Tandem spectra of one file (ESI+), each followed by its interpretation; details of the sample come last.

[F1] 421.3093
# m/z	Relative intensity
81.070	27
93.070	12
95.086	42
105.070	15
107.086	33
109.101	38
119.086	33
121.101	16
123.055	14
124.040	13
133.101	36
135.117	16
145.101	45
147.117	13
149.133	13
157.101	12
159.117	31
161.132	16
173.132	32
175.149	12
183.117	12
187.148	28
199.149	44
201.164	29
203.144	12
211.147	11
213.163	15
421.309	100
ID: By mass alone: 145.101 C11H13+, 109.101 C8H13+, 95.086 C7H11+. Elutes at 4.7 min.

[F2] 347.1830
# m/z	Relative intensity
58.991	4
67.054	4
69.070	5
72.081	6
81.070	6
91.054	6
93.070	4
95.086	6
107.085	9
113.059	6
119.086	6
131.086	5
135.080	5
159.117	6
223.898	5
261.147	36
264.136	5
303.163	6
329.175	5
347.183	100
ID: Tentative composition C18H28NaO5+. This scan alone may not settle the call. Elutes at 4.9 min.

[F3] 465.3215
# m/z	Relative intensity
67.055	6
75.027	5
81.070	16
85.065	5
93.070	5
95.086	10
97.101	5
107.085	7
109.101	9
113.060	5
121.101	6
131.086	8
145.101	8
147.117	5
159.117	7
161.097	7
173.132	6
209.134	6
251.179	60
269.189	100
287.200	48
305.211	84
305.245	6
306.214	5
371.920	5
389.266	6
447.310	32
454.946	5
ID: Losses from the precursor: H2O to 447.310. Assigned ions: 447.310 C27H43O5+, 305.211 C19H29O3+, 287.200 C19H27O2+, 251.179 C19H23+, 95.086 C7H11+, 81.070 C6H9+. C27H45O6+; most likely C27H44O6 as [M+H]+. No structure assigned. Elutes at 4.9 min.
Structure candidates for C27H44O6 [M+H]+, most likely first: atroviolacegenin, CC1C2C(CC3C4CC(O)C5CC(O)C(O)CC5(C)C4CCC32C)OC12CCC(CO)CO2 (24%); something else (76%)

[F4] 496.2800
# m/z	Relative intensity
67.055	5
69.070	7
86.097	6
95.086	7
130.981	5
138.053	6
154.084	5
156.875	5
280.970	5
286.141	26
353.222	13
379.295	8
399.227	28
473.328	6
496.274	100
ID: By mass alone: 95.086 C7H11+, 86.097 C5H12N+, 69.070 C5H9+. Elutes at 4.9 min.

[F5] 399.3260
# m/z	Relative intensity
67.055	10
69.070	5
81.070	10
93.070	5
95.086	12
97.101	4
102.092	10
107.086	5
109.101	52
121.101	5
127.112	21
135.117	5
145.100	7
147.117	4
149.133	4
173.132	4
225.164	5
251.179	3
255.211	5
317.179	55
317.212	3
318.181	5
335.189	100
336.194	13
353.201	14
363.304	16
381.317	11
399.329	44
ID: Losses from the precursor: H2O to 381.317, 2 H2O to 363.304. Assigned ions: 381.317 C27H41O+, 363.304 C27H39+, 127.112 C8H15O+, 109.101 C8H13+, 95.086 C7H11+, 81.070 C6H9+. Ion formula C27H43O2+; adduct and structure open. Elutes at 4.9 min.

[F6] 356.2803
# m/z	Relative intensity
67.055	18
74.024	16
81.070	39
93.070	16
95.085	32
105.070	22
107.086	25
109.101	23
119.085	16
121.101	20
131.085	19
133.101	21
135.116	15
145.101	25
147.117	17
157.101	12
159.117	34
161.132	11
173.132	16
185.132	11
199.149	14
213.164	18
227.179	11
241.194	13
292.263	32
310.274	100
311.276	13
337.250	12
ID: C20H38NO4+; most likely C20H37NO4 as [M+H]+. No structure assigned. This scan alone may not settle the call. Elutes at 4.8 min.
Structure candidates for C20H37NO4 [M+H]+, most likely first: 18-(carboxymethylamino)octadec-9-enoic acid, O=C(O)CCCCCCCC=CCCCCCCCCNCC(=O)O (6%); NC(CCCCCCCCC=CCCCCCCCC(=O)O)C(=O)O (in silico) (5%); something else (89%)

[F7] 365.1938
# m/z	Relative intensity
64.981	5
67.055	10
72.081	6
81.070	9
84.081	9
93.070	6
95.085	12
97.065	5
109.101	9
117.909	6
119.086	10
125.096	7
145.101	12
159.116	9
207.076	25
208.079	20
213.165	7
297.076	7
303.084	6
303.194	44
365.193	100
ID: By mass alone: 145.101 C11H13+, 119.086 C9H11+, 95.085 C7H11+. Elutes at 4.7 min.

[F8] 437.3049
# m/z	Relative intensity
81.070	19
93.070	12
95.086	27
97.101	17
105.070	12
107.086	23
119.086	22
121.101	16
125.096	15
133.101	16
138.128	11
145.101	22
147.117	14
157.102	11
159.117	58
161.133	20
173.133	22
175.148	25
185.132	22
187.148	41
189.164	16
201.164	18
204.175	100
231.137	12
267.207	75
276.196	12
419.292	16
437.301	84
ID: By mass alone: 159.117 C12H15+, 107.086 C8H11+, 95.086 C7H11+. Elutes at 4.9 min.

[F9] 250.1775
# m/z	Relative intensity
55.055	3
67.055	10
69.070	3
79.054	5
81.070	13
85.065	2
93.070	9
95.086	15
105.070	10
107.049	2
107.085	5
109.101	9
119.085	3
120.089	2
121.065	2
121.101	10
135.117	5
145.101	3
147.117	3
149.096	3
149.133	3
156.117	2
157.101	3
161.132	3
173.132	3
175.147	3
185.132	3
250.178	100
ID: C13H25NNaO2+; most likely C13H25NO2 as [M+Na]+. No structure assigned. This ion alone may not settle the call. Elutes at 4.7 min.

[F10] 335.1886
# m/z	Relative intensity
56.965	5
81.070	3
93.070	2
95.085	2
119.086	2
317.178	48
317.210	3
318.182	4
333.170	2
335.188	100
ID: Losses from the precursor: H2O to 317.178. Tentative composition C19H28ClN2O+. This scan alone may not settle the call. Elutes at 4.7 min.

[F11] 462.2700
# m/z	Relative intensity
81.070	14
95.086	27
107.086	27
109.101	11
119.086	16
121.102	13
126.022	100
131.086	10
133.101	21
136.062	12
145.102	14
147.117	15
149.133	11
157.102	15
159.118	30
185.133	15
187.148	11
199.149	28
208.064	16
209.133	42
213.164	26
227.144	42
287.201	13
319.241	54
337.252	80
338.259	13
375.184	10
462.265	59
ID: Peaks explained: 337.252 C24H33O+, 319.241 C24H31+, 126.022 C2H8NO3S+. Tentative composition C26H40NO4S+. Elutes at 4.8 min.

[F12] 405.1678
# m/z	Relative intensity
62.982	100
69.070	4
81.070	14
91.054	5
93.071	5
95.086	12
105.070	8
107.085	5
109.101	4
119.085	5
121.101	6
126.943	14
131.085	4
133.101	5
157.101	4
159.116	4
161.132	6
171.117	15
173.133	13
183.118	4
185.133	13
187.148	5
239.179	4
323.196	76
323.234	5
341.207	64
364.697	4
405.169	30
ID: By mass alone: 173.133 C13H17+, 171.117 C13H15+, 81.070 C6H9+. Elutes at 4.8 min.

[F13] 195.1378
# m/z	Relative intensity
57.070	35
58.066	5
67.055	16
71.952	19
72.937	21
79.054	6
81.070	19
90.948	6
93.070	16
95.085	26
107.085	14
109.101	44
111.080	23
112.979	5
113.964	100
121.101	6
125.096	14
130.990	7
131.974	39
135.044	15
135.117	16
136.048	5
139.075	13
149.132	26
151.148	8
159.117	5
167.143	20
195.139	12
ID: Losses from the precursor: CO to 167.143, CH2O2 to 149.132, C4H8 to 139.075, C2H4O2 to 135.117. Main product ions: 109.101 C8H13+, 57.070 C4H9+. C12H19O2+; most likely C12H18O2 as [M+H]+. No structure assigned. Elutes at 4.8 min.

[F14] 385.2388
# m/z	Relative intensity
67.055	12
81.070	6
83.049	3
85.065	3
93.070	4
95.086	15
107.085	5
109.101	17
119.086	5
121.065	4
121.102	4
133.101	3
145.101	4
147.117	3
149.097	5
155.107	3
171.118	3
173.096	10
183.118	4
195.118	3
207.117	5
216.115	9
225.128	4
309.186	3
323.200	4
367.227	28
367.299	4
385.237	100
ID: Ion formula C24H33O4+; adduct and structure open. This scan alone may not settle the call. Elutes at 4.9 min.

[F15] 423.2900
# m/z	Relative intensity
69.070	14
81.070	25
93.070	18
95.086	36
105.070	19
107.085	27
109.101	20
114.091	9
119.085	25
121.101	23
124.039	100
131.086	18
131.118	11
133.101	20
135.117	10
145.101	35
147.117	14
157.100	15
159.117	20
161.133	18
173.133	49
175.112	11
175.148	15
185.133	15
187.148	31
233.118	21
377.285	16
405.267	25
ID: Losses from the precursor: CH2O2 to 377.285. Ion formula C28H39O3+; adduct and structure open. This scan alone may not settle the call. Elutes at 4.8 min.

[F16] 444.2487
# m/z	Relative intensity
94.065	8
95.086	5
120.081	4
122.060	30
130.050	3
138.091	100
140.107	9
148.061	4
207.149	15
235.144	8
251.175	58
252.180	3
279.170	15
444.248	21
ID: By mass alone: 140.107 C8H14NO+, 138.091 C8H12NO+, 94.065 C6H8N+. Tentative formulas, best first: C24H34N3O5+, score 0.45. Elutes at 4.7 min.

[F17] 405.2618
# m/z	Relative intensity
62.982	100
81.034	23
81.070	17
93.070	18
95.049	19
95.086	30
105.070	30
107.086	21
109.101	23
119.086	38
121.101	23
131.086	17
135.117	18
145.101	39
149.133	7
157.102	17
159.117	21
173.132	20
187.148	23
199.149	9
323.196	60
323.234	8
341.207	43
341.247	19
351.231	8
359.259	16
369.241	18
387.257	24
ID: Losses from the precursor: 2 H2O to 369.241, CH2O2 + H2O to 341.247. C24H37O5+; most likely C24H36O5 as [M+H]+. No structure assigned. This scan alone may not settle the call. Elutes at 4.8 min.
Structure candidates for C24H36O5 [M+H]+, most likely first: 6,7-diketolithocholic acid, CC(CCC(=O)O)C1CCC2C3C(=O)C(=O)C4CC(O)CCC4(C)C3CCC12C (4%); CC(CCC(=O)O)C1CCC2C3CCC4CC(O)C(=O)C(=O)C4(C)C3CCC12C (3%); 2beta,3beta-Dihydroxy-6-oxo-5alpha-chol-7-en-24-oic acid, CC(CCC(=O)O)C1CCC2C3=CC(=O)C4CC(O)C(O)CC4(C)C3CCC21C (3%); something else (90%)

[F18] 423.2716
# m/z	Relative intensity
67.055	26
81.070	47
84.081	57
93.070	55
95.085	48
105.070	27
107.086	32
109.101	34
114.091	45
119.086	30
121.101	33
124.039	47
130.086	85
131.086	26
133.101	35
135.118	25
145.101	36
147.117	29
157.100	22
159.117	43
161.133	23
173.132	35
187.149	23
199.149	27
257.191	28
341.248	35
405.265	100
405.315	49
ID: By mass alone: 130.086 C6H12NO2+, 93.070 C7H9+, 84.081 C5H10N+. Elutes at 4.9 min.

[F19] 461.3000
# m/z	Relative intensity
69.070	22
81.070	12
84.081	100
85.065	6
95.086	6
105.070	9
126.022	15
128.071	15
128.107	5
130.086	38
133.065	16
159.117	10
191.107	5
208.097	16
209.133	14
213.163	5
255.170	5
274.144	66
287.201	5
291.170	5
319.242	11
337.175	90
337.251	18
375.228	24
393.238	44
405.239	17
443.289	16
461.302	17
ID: Losses from the precursor: H2O to 443.289, C4H8 to 405.239, C5H8 to 393.238. C26H41N2O5+; most likely C26H40N2O5 as [M+H]+. No structure assigned. Elutes at 4.7 min.

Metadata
Sample origin: Mus musculus
Instrument: Q Exactive
Study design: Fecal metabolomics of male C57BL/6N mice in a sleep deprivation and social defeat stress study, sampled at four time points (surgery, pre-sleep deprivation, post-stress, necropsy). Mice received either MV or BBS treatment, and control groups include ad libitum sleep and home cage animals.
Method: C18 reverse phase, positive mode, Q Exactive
Strain: C57BL/6N
Extract: methanol-water (1:1)
Sleep: sleep deprivation
Material: stool
Time: necropsy
Latitude and longitude as deposited: 42.06 N, 87.67 W
Treatment: MV
Dataset: ONR Primary - Stool
Keywords: sleep, GNPS, ONR, Stool, Metabolomics
MassIVE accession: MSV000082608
